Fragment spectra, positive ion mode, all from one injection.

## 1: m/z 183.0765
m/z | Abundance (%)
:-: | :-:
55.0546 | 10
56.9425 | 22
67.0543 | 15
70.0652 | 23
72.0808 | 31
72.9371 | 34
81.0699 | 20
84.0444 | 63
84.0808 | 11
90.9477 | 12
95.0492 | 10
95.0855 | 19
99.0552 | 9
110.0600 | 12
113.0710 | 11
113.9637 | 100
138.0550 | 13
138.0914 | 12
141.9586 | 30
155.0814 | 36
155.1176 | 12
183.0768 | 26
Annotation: Best ion formula, uncertain: C8H11N2O3+. This spectrum alone may not be enough to confirm it. Elutes at 3 s.

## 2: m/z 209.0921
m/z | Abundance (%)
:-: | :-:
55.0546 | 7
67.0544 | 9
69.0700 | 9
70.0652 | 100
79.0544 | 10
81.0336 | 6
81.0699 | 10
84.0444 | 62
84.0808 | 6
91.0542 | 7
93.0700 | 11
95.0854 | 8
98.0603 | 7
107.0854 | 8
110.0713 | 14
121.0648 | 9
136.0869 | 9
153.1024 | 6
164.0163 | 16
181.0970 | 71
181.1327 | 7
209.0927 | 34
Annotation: Best ion formula, uncertain: C10H13N2O3+. Elutes at 5 s.
Possible structures (probability): 39% Cyclo(Pro-Glu), O=C(O)CCC1NC(=O)C2CCCN2C1=O as [M+H-H2O]+; 7% 1,7-diazatricyclo[7.3.0.03,7]dodecane-2,6,8-trione, O=C1C2CCC(=O)N2C(=O)C2CCCN12 as [M+H]+; 4% PyroGlu-Pro, O=C1CCC(C(=O)N2CCCC2C(=O)O)N1 as [M+H-H2O]+; 50% something else
Fragment ions: m/z 55.0546 C4H7+; m/z 67.0544 C5H7+; m/z 69.0700 C5H9+; m/z 70.0652 C4H8N+; m/z 79.0544 C6H7+; m/z 81.0336 C5H5O+; m/z 81.0699 C6H9+; m/z 84.0444 C4H6NO+; m/z 84.0808 C5H10N+; m/z 91.0542 C7H7+; m/z 93.0700 C7H9+; m/z 95.0854 C7H11+; m/z 98.0603 C5H8NO+; m/z 107.0854 C8H11+; m/z 121.0648 C8H9O+ loss of C2H4N2O2; m/z 153.1024 C8H13N2O+ loss of C2O2; m/z 181.0970 C9H13N2O2+ loss of CO; m/z 209.0927 C10H13N2O3+ precursor

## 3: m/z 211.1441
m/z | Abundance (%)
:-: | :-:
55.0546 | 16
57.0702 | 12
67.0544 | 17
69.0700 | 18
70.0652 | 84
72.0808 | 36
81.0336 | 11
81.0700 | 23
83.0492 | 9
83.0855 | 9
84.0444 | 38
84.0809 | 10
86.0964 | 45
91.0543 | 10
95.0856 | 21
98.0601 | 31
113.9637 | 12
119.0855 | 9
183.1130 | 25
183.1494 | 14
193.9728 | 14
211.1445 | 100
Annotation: Likely Cyclo(proline-leucine), CC(C)CC1NC(=O)C2CCCN2C1=O or a close isomer (C11H18N2O2, [M+H]+). Class: Carboxylic acids and derivatives. Elutes at 4 s.
Possible structures for C11H18N2O2 [M+H]+ (probability): 35% Cyclo(proline-leucine), CC(C)CC1NC(=O)C2CCCN2C1=O; 65% something else
Fragment ions: m/z 55.0546 C4H7+; m/z 57.0702 C4H9+; m/z 67.0544 C5H7+; m/z 69.0700 C5H9+; m/z 70.0652 C4H8N+; m/z 72.0808 C4H10N+; m/z 81.0336 C5H5O+; m/z 81.0700 C6H9+; m/z 83.0492 C5H7O+; m/z 83.0855 C6H11+; m/z 84.0444 C4H6NO+; m/z 84.0809 C5H10N+; m/z 86.0964 C5H12N+; m/z 91.0543 C7H7+; m/z 95.0856 C7H11+; m/z 98.0601 C5H8NO+; m/z 119.0855 C9H11+ loss of C2H8N2O2; m/z 183.1130 C9H15N2O2+ loss of C2H4; m/z 183.1494 C10H19N2O+ loss of CO; m/z 211.1445 C11H19N2O2+ precursor

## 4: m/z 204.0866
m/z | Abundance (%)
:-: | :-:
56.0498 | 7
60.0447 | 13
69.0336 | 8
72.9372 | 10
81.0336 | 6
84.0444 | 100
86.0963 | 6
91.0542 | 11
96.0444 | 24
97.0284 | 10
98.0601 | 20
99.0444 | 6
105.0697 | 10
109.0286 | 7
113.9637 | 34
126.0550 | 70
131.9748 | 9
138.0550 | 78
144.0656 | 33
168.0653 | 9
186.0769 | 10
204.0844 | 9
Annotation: [M+H-H2O]+ of C8H15NO6; best candidate, uncertain: N-acetylglucosamine, CC(=O)NC1C(O)OC(CO)C(O)C1O. Class: Organooxygen compounds. Elutes at 5 s.
Possible structures (probability): 55% N-acetylglucosamine, CC(=O)NC1C(O)OC(CO)C(O)C1O as [M+H-H2O]+; 10% N-Acetyl-glucopyranosylamine, CC(=O)NC1OC(CO)C(O)C(O)C1O as [M+H-H2O]+; 4% CC1=NC2C(O1)OC(CO)C(O)C2O as [M+H]+; 31% something else
Fragment ions: m/z 56.0498 C3H6N+; m/z 60.0447 C2H6NO+; m/z 69.0336 C4H5O+; m/z 81.0336 C5H5O+; m/z 84.0444 C4H6NO+; m/z 86.0963 C5H12N+; m/z 91.0542 C7H7+; m/z 96.0444 C5H6NO+; m/z 97.0284 C5H5O2+; m/z 98.0601 C5H8NO+; m/z 99.0444 C5H7O2+; m/z 109.0286 C6H5O2+ loss of C2H9NO3; m/z 126.0550 C6H8NO2+ loss of C2H6O3; m/z 138.0550 C7H8NO2+ loss of CH6O3; m/z 144.0656 C6H10NO3+ loss of C2H4O2; m/z 168.0653 C8H10NO3+ loss of 2 H2O; m/z 186.0769 C8H12NO4+ loss of H2O; m/z 204.0844 C8H14NO5+ precursor

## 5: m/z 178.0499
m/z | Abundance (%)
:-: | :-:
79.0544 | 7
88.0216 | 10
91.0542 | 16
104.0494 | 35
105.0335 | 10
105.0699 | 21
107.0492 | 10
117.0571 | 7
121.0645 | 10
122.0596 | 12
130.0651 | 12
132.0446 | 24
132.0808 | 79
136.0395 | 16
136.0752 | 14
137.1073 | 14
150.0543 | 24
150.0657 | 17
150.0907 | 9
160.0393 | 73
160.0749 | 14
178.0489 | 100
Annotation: Ion formula C9H8NO3+; adduct and structure open. Elutes at 5 s.
Fragment ions: m/z 79.0544 C6H7+ loss of C3HNO3; m/z 91.0542 C7H7+ loss of C2HNO3; m/z 104.0494 C7H6N+ loss of C2H2O3; m/z 105.0335 C7H5O+ loss of C2H3NO2; m/z 107.0492 C7H7O+ loss of C2HNO2; m/z 122.0596 C7H8NO+ loss of C2O2; m/z 132.0446 C8H6NO+ loss of CH2O2; m/z 136.0395 C7H6NO2+ loss of C2H2O; m/z 150.0543 C8H8NO2+ loss of CO; m/z 160.0393 C9H6NO2+ loss of H2O; m/z 178.0489 C9H8NO3+ precursor

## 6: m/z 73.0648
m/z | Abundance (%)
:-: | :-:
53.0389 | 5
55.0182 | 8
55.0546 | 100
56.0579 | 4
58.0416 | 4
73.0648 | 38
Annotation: Ion C4H9O+, likely [M+H]+ of C4H8O; structure open. Elutes at 3 s.
Possible structures for C4H8O [M+H]+ (probability): 34% Tetrahydrofuran, C1CCOC1; 8% Butanone, CCC(C)=O; 6% 2-methylpropanal, CC(C)C=O; 3% Cyclobutanol, OC1CCC1; 49% something else
Fragment ions: m/z 55.0546 C4H7+ loss of H2O; m/z 73.0648 C4H9O+ precursor

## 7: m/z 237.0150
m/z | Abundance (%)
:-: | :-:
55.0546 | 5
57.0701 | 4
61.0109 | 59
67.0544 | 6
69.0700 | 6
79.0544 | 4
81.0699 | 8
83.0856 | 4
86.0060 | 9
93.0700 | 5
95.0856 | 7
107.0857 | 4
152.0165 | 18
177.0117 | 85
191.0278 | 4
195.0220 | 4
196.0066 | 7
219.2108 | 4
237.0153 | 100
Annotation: [M+H]+ of C10H8N2OS2; best candidate, uncertain: 2-(4,5-dihydro-1,3-thiazol-2-yl)-1,3-benzothiazol-6-ol, Oc1ccc2nc(C3=NCCS3)sc2c1. Class: Benzothiazoles. Elutes at 5 s.
Possible structures for C10H8N2OS2 [M+H]+ (probability): 51% 2-(4,5-dihydro-1,3-thiazol-2-yl)-1,3-benzothiazol-6-ol, Oc1ccc2nc(C3=NCCS3)sc2c1; 4% 2-(4,5-dihydro-1,3-thiazol-2-yl)-1,2-benzothiazol-3-one, O=c1c2ccccc2sn1C1=NCCS1; 4% 2-(4,5-dihydro-1,3-thiazol-2-yl)-1,3-benzothiazol-4-ol, Oc1cccc2sc(C3=NCCS3)nc12; 41% something else
Fragment ions: m/z 61.0109 C2H5S+; m/z 79.0544 C6H7+; m/z 86.0060 C3H4NS+; m/z 152.0165 C7H6NOS+ loss of C3H3NS; m/z 177.0117 C8H5N2OS+ loss of C2H4S; m/z 191.0278 C9H7N2OS+ loss of CH2S; m/z 237.0153 C10H9N2OS2+ precursor

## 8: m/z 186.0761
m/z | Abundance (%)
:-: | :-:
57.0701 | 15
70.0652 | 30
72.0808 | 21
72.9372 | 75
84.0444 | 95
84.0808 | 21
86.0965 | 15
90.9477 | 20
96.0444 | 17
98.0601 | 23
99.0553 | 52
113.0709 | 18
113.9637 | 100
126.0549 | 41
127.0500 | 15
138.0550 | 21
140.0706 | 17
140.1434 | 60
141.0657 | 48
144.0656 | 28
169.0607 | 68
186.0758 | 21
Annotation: Ion formula C8H12NO4+; adduct and structure open. Some main peaks are unassigned, so the spectrum may be mixed. Elutes at 4 s.

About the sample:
Species: Mus musculus
Mass spectrometer: Q Exactive
This injection: health: Chagas disease; treatment: Trypanosoma cruzi infection; time: 12 days post infection; material: small intestine tissue; distance from anus: 50 cm; method: C8 reverse phase, positive mode, Q Exactive ddMS2; setting: duodenum
Data set: Mice GIMap Small-Intestine Positive
Repository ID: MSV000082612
